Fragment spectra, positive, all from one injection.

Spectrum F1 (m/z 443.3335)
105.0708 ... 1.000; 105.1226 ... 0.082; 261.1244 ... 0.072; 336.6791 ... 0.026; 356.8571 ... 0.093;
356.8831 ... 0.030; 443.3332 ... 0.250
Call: Ion formula probably C23H48NaO6+. A better scan would help confirm this. RT = 7.6 min

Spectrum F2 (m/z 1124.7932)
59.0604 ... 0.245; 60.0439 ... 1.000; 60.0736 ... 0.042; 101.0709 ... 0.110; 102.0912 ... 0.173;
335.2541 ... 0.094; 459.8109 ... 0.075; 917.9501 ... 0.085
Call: Low-mass fragments fit 101.0709 C4H9N2O+, 60.0439 C2H6NO+, 59.0604 C2H7N2+. RT = 7.3 min

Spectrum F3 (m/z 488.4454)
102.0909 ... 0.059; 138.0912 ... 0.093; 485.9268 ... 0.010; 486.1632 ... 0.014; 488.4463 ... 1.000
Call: [M+H]+ of C32H57NO2; a weak lead is N-Tetracosanoyltyramine, CCCCCCCCCCCCCCCCCCCCCCCC(=O)NCCc1ccc(O)cc1 or something close to it. A better scan would help confirm this. RT = 7.3 min.
Structure candidates for C32H57NO2 [M+H]+, most likely first: N-Tetracosanoyltyramine, CCCCCCCCCCCCCCCCCCCCCCCC(=O)NCCc1ccc(O)cc1: 0.33; N-(4-hydroxyphenyl)hexacosanamide, CCCCCCCCCCCCCCCCCCCCCCCCCC(=O)Nc1ccc(O)cc1: 0.03; other: 0.64
Peak assignments: 488.4463: precursor; 138.0912: C8H12NO+; 102.0909: C5H12NO+

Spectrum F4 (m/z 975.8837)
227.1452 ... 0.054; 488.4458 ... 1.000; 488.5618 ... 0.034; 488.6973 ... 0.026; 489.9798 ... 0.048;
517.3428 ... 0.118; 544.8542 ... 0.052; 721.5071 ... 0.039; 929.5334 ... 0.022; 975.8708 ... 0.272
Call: [2M+H]+ of C32H57NO2; a weak lead is N-Tetracosanoyltyramine, CCCCCCCCCCCCCCCCCCCCCCCC(=O)NCCc1ccc(O)cc1 or something close to it. This ion alone may not settle the call. RT = 7.4 min.
Peak assignments: 488.4458: C32H58NO2+

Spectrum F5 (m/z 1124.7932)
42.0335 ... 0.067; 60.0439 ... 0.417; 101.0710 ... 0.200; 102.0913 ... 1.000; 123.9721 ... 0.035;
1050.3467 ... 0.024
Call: Low-mass fragments fit 101.0710 C4H9N2O+, 60.0439 C2H6NO+, 42.0335 C2H4N+. RT = 7.3 min

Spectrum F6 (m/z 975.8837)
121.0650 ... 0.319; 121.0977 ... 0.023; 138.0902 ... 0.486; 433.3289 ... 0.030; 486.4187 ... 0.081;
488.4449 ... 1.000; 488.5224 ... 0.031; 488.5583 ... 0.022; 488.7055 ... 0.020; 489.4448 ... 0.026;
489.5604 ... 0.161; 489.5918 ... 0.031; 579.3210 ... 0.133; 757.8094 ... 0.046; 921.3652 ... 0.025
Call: Ion formula probably C64H115N2O4+. RT = 7.4 min.
Peak assignments: 757.8094: C53H105O+; 488.4449: C32H58NO2+; 138.0902: C8H12NO+; 121.0650: C8H9O+

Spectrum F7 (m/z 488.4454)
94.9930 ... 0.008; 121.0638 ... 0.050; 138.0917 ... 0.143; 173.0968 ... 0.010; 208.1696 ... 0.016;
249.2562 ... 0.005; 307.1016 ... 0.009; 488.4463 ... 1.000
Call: [M+H]+ of C32H57NO2; a weak lead is N-Tetracosanoyltyramine, CCCCCCCCCCCCCCCCCCCCCCCC(=O)NCCc1ccc(O)cc1 or something close to it. Likely class: Phenols. RT = 7.3 min.
Structure candidates for C32H57NO2 [M+H]+, most likely first: N-Tetracosanoyltyramine, CCCCCCCCCCCCCCCCCCCCCCCC(=O)NCCc1ccc(O)cc1: 0.57; other: 0.43
Peak assignments: 488.4463: precursor; 208.1696: C13H22NO+; 173.0968: C12H13O+; 138.0917: C8H12NO+; 121.0638: C8H9O+

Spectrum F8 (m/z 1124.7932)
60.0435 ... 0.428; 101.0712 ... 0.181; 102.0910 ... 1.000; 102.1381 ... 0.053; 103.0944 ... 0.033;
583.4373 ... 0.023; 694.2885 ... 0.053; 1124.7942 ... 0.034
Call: Low-mass fragments fit 101.0712 C4H9N2O+, 60.0435 C2H6NO+. RT = 7.4 min

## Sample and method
Organism or sample type: Thapsia garganica
Preparation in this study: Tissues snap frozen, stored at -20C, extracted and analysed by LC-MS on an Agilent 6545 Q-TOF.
Title: Thapsia Chemical Defense
Repository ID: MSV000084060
